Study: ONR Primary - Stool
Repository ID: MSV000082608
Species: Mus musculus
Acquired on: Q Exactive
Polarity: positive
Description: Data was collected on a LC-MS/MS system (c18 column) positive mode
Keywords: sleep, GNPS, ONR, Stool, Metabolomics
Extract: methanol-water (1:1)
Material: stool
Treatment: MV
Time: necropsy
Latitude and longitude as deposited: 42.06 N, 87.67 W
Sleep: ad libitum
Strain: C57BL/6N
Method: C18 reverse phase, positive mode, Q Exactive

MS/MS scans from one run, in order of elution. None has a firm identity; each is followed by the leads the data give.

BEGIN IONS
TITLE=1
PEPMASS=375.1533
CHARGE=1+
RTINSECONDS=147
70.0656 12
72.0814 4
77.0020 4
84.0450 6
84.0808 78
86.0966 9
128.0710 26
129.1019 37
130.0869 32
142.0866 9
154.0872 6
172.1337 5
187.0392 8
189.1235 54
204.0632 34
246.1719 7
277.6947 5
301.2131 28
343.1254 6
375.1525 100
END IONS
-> By mass alone: 172.1337 C9H18NO2+, 142.0866 C7H12NO2+, 130.0869 C6H12NO2+, 128.0710 C6H10NO2+, 86.0966 C5H12N+, 84.0808 C5H10N+, 84.0450 C4H6NO+, 72.0814 C4H10N+, 70.0656 C4H8N+. Often a marker: 84.0808 (lysine or pipecolate immonium); isomers are possible.

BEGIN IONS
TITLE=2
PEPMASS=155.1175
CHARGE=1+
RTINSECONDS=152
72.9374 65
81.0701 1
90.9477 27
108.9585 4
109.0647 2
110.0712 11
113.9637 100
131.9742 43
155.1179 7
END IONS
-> The ion is C8H15N2O+. Possibly formed in the source. Some main peaks are unassigned, so the spectrum may be mixed.

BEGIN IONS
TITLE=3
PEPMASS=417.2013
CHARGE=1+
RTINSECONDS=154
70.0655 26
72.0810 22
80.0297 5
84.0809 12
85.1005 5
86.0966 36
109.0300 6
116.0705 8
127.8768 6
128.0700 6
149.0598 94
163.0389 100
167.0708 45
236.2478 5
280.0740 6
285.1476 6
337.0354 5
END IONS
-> Ranked ion formulas (unconfirmed): C22H29N2O6+ (score 0.71, explains 80%). Top candidate: [M+H]+ of C22H28N2O6. Assuming C22H29N2O6+: fragment formulas: 285.1476 C18H21O3+, 167.0708 C9H11O3+, 163.0389 C9H7O3+, 149.0598 C9H9O2+, 128.0700 C6H10NO2+, 116.0705 C5H10NO2+, 86.0966 C5H12N+, 85.1005 C6H13+, 84.0809 C5H10N+, 72.0810 C4H10N+, 70.0655 C4H8N+.

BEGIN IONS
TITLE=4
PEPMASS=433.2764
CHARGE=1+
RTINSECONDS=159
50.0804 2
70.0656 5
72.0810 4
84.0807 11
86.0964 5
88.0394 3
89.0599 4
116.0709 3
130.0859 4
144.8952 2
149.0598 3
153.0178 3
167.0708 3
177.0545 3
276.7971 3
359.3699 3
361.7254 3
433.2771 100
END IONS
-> By mass alone: 167.0708 C9H11O3+, 116.0709 C5H10NO2+, 89.0599 C4H9O2+, 88.0394 C3H6NO2+, 86.0964 C5H12N+, 84.0807 C5H10N+, 72.0810 C4H10N+, 70.0656 C4H8N+. Often a marker: 89.0599 (polyethylene glycol unit), 86.0964 (leucine or isoleucine immonium), 84.0807 (lysine or pipecolate immonium); isomers are possible.

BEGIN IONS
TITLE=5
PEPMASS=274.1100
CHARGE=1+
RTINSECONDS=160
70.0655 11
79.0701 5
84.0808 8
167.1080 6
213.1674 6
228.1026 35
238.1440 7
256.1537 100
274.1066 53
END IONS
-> By mass alone: 84.0808 C5H10N+, 70.0655 C4H8N+.

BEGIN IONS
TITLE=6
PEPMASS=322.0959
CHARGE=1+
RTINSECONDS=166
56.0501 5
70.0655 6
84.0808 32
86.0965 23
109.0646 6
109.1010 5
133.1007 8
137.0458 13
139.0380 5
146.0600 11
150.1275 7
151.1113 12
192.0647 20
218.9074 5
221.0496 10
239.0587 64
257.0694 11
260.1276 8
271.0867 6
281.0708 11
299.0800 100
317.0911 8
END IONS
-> By mass alone: 150.1275 C10H16N+, 137.0458 C5H5N4O+, 133.1007 C10H13+, 109.1010 C8H13+, 109.0646 C7H9O+, 86.0965 C5H12N+, 84.0808 C5H10N+, 70.0655 C4H8N+, 56.0501 C3H6N+. Often a marker: 86.0965 (leucine or isoleucine immonium), 84.0808 (lysine or pipecolate immonium); isomers are possible.

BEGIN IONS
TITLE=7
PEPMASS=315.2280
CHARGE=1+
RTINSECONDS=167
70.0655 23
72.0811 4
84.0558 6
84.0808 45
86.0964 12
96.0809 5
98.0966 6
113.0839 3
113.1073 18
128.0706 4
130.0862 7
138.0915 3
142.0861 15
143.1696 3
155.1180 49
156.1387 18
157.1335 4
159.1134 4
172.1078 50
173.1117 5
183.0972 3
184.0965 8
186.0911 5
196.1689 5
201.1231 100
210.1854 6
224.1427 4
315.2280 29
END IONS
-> Likely formula C16H30N2O4 ([M+H]+, ion C16H31N2O4+).
Assigned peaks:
- 70.0655: C4H8N+
- 72.0811: C4H10N+
- 84.0808: C5H10N+
- 86.0964: C5H12N+
- 96.0809: C6H10N+
- 98.0966: C6H12N+
- 113.1073: C6H13N2+
- 128.0706: C6H10NO2+
- 130.0862: C6H12NO2+
- 142.0861: C7H12NO2+
- 155.1180: C8H15N2O+
- 156.1387: C9H18NO+
- 157.1335: C8H17N2O+
- 159.1134: C7H15N2O2+
- 184.0965: C9H14NO3+
- 196.1689: C12H22NO+
- 201.1231: C9H17N2O3+
- 210.1854: C13H24NO+
- 315.2280: C16H31N2O4+ precursor

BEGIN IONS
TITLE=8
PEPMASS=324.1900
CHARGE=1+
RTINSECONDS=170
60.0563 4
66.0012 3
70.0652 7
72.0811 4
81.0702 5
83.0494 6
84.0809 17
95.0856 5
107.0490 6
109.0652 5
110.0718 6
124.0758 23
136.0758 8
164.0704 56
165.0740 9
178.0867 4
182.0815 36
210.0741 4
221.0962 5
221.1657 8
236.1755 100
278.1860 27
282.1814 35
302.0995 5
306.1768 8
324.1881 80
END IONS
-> Ion formula probably C14H27N3NaO4+. A better scan would help confirm this.
Assigned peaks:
- 70.0652: C4H8N+
- 81.0702: C6H9+
- 83.0494: C5H7O+
- 84.0809: C5H10N+
- 95.0856: C7H11+
- 107.0490: C7H7O+
- 109.0652: C7H9O+
- 110.0718: C5H8N3+
- 124.0758: C7H10NO+
- 136.0758: C8H10NO+
- 164.0704: C9H10NO2+
- 182.0815: C9H12NO3+
- 210.0741: C8H13NNaO4+
- 221.1657: C13H21N2O+
- 236.1755: C13H22N3O+ loss of CH5NaO3
- 282.1814: C14H24N3O3+ loss of H3NaO
- 324.1881: C14H27N3NaO4+ precursor

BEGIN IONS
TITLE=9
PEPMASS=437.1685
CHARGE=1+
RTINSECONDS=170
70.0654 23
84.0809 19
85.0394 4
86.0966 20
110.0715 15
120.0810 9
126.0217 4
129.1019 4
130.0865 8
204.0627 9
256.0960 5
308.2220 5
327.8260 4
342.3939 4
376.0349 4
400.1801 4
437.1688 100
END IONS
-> Ion formula probably C22H26N2NaO6+. A better scan would help confirm this.
Assigned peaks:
- 70.0654: C4H8N+
- 84.0809: C5H10N+
- 85.0394: C3H5N2O+
- 86.0966: C5H12N+
- 120.0810: C8H10N+
- 129.1019: C6H13N2O+
- 130.0865: C6H12NO2+
- 204.0627: C9H11NNaO3+
- 256.0960: C15H14NO3+
- 437.1688: C22H26N2NaO6+ precursor

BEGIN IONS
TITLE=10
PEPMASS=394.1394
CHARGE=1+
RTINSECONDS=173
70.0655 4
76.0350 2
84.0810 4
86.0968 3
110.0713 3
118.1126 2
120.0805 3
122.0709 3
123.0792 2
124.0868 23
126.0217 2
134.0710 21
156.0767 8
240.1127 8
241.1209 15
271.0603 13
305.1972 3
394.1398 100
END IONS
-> Ranked ion formulas (unconfirmed): C21H20N3O5+ (score 0.83, explains 90%). Top candidate: [M+H]+ of C21H19N3O5. Assuming C21H20N3O5+: assigned ions: 271.0603 C15H11O5+, 240.1127 C14H14N3O+, 156.0767 C6H10N3O2+, 134.0710 C7H8N3+, 124.0868 C6H10N3+, 122.0709 C6H8N3+, 120.0805 C8H10N+, 110.0713 C5H8N3+, 86.0968 C5H12N+, 84.0810 C5H10N+, 70.0655 C4H8N+.

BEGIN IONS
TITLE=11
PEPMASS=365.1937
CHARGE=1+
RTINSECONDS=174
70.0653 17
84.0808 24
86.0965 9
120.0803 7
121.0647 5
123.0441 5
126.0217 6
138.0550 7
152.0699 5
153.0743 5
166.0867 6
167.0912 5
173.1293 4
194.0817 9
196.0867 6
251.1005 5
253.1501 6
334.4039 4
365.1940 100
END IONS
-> By mass alone: 166.0867 C9H12NO2+, 138.0550 C7H8NO2+, 123.0441 C7H7O2+, 121.0647 C8H9O+, 120.0803 C8H10N+, 86.0965 C5H12N+, 84.0808 C5H10N+, 70.0653 C4H8N+. Often a marker: 120.0803 (phenylalanine immonium), 86.0965 (leucine or isoleucine immonium), 84.0808 (lysine or pipecolate immonium); isomers are possible.

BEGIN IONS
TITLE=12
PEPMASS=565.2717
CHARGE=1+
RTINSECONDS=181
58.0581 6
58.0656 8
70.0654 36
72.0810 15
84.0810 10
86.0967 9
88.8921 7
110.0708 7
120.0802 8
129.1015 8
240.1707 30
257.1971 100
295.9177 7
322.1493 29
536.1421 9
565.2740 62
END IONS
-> Ranked ion formulas (unconfirmed): C23H41N4O12+ (score 0.17, explains 82%). By mass alone: 120.0802 C8H10N+, 110.0708 C5H8N3+, 86.0967 C5H12N+, 84.0810 C5H10N+, 72.0810 C4H10N+, 70.0654 C4H8N+, 58.0656 C3H8N+. Often a marker: 70.0654 (proline immonium); isomers are possible.

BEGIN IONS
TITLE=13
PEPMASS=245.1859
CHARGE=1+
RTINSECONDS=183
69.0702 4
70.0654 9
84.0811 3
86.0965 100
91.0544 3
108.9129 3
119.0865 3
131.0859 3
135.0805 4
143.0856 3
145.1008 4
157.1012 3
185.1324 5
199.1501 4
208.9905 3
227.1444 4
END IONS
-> [M+H]+ of C12H24N2O3; a weak lead is H-Leu-Ile-OH, CCC(C)C(NC(=O)C(N)CC(C)C)C(=O)O or something close to it.
Assigned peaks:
- 70.0654: C4H8N+
- 86.0965: C5H12N+

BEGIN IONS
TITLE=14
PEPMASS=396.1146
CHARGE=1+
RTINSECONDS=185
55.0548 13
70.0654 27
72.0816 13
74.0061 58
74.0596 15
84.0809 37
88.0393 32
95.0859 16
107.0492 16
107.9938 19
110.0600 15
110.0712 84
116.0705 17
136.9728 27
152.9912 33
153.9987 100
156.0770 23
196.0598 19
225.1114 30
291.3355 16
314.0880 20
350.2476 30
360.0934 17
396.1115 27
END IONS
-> Losses from the precursor: 2 H2O to 360.0934. By mass alone: 116.0705 C5H10NO2+, 110.0712 C5H8N3+, 110.0600 C6H8NO+, 107.0492 C7H7O+, 95.0859 C7H11+, 88.0393 C3H6NO2+, 84.0809 C5H10N+, 74.0596 C3H8NO+, 70.0654 C4H8N+, 55.0548 C4H7+. Often a marker: 110.0712 (histidine immonium), 84.0809 (lysine or pipecolate immonium), 70.0654 (proline immonium); isomers are possible.

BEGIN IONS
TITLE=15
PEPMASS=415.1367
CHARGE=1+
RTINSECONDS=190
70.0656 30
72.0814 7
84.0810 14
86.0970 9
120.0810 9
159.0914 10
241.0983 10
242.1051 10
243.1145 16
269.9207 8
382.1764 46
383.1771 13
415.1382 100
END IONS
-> By mass alone: 159.0914 C10H11N2+, 120.0810 C8H10N+, 86.0970 C5H12N+, 84.0810 C5H10N+, 72.0814 C4H10N+, 70.0656 C4H8N+. Often a marker: 159.0914 (tryptophan immonium), 120.0810 (phenylalanine immonium), 86.0970 (leucine or isoleucine immonium); isomers are possible.
